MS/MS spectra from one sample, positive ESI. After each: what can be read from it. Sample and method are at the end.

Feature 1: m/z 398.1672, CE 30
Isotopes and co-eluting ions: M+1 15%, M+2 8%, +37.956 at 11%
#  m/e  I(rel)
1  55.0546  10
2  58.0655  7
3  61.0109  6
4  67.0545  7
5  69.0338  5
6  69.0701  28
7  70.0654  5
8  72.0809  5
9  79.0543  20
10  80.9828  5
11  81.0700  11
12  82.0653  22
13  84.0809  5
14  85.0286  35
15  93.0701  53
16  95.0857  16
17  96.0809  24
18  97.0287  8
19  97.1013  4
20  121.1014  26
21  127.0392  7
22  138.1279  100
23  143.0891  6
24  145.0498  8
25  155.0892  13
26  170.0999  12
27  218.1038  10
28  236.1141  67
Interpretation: Tentatively 8-methylthiooctylglucosinolate, CSCCCCCCCCC(=NO)SC1OC(CO)C(O)C(O)C1O or a related isomer (C16H31NO6S2, [M+H]+). Class: Organooxygen compounds. RT 4.7 min.
Peak assignments: 236.1141 C10H22NOS2+ (loss of C6H10O5); 218.1038 C10H20NS2+ (loss of C6H12O6); 170.0999 C9H16NS+; 155.0892 C9H15S+; 145.0498 C6H9O4+; 143.0891 C8H15S+; 138.1279 C9H16N+; 127.0392 C6H7O3+; 121.1014 C9H13+; 97.1013 C7H13+; 97.0287 C5H5O2+; 96.0809 C6H10N+; 95.0857 C7H11+; 93.0701 C7H9+; 85.0286 C4H5O2+; 84.0809 C5H10N+; 82.0653 C5H8N+; 81.0700 C6H9+; 79.0543 C6H7+; 72.0809 C4H10N+; 70.0654 C4H8N+; 69.0701 C5H9+; 69.0338 C4H5O+; 67.0545 C5H7+; 61.0109 C2H5S+; 58.0655 C3H8N+; 55.0546 C4H7+
Possible structures for C16H31NO6S2 [M+H]+ (probability): 0.32 8-methylthiooctylglucosinolate, CSCCCCCCCCC(=NO)SC1OC(CO)C(O)C(O)C1O; 0.68 something else

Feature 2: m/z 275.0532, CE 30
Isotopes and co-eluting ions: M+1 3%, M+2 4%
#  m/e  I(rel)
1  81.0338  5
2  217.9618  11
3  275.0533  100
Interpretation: Ion formula C9H16KO7+; adduct and structure open. Another ion of the same compound would help confirm this. RT 4.7 min.

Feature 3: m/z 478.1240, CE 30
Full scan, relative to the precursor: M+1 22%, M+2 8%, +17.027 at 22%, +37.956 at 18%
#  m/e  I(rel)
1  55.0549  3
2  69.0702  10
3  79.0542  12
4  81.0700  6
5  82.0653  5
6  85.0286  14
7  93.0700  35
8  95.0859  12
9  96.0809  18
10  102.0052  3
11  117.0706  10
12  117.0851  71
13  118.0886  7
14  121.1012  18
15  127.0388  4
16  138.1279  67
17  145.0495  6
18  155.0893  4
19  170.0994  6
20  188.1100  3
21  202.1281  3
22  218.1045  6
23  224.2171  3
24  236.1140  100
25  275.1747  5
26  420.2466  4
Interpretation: [M+H]+ of C16H31NO9S3; probably (Methylsulfanyl)octyl glucosinolate, CSCCCCCCCCC(=NOS(=O)(=O)O)SC1OC(CO)C(O)C(O)C1O or a near isomer. Class: Organooxygen compounds. RT 4.7 min.
Peak assignments: 170.0994 C9H16NS+; 145.0495 C6H9O4+; 138.1279 C9H16N+; 127.0388 C6H7O3+; 121.1012 C9H13+; 117.0706 C9H9+; 96.0809 C6H10N+; 95.0859 C7H11+; 93.0700 C7H9+; 85.0286 C4H5O2+; 82.0653 C5H8N+; 81.0700 C6H9+; 79.0542 C6H7+; 69.0702 C5H9+
Possible structures for C16H31NO9S3 [M+H]+ (probability): 0.36 (Methylsulfanyl)octyl glucosinolate, CSCCCCCCCCC(=NOS(=O)(=O)O)SC1OC(CO)C(O)C(O)C1O; 0.64 something else

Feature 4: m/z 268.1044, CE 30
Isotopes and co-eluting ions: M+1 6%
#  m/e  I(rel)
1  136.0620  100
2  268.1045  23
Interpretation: Likely Adenosine, Nc1ncnc2c1ncn2C1OC(CO)C(O)C1O (C10H13N5O4, [M+H]+). RT 4.7 min.
Peak assignments: 268.1045 C10H14N5O4+ precursor; 136.0620 C5H6N5+ protonated adenine
Possible structures for C10H13N5O4 [M+H]+ (probability): 0.73 Adenosine, Nc1ncnc2c1ncn2C1OC(CO)C(O)C1O; 0.27 something else

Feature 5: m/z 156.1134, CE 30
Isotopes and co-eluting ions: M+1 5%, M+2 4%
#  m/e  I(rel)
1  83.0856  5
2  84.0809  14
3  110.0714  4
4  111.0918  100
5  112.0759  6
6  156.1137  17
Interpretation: Likely formula C7H13N3O ([M+H]+, ion C7H14N3O+). Class: Carboxylic acids and derivatives. RT 4.8 min.
Peak assignments: 156.1137 C7H14N3O+ precursor; 112.0759 C6H10NO+ (loss of CH4N2); 111.0918 C6H11N2+ (loss of CH3NO); 84.0809 C5H10N+ (loss of C2H4N2O); 83.0856 C6H11+ (loss of CH3N3O)

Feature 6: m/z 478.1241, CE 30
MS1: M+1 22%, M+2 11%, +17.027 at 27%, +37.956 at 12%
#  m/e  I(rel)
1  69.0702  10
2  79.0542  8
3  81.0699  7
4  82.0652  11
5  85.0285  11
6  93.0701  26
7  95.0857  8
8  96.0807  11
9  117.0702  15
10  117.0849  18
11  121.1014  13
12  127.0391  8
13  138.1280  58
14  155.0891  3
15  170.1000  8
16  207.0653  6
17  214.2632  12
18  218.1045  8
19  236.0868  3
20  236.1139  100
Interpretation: Tentatively (Methylsulfanyl)octyl glucosinolate, CSCCCCCCCCC(=NOS(=O)(=O)O)SC1OC(CO)C(O)C(O)C1O (C16H31NO9S3, [M+H]+). Class: Organooxygen compounds. RT 4.8 min.
Peak assignments: 207.0653 C11H11O4+; 170.1000 C9H16NS+; 138.1280 C9H16N+; 127.0391 C6H7O3+; 121.1014 C9H13+; 117.0702 C9H9+; 96.0807 C6H10N+; 95.0857 C7H11+; 93.0701 C7H9+; 85.0285 C4H5O2+; 82.0652 C5H8N+; 81.0699 C6H9+; 79.0542 C6H7+; 69.0702 C5H9+
Possible structures for C16H31NO9S3 [M+H]+ (probability): 0.52 (Methylsulfanyl)octyl glucosinolate, CSCCCCCCCCC(=NOS(=O)(=O)O)SC1OC(CO)C(O)C(O)C1O; 0.48 something else

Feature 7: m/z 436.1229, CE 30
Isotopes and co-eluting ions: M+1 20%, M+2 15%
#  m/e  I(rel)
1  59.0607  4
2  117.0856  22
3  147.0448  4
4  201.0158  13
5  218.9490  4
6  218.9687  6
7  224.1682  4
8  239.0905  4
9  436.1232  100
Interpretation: Ion formula C16H31KNO6S2+; adduct and structure open. Another ion of the same compound would help confirm this. RT 4.8 min.

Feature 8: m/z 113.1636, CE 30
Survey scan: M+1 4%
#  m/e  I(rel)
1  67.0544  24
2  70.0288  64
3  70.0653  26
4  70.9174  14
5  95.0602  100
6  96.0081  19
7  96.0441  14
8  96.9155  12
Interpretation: No confident formula. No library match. RT 4.8 min.

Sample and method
Source: Arabidopsis thaliana
Mass spectrometer: Thermo Q Exactive HF hybrid Orbitrap
Sample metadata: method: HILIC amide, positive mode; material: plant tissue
Project: Arabidopsis Nit1 knockout metabolomics
Accession: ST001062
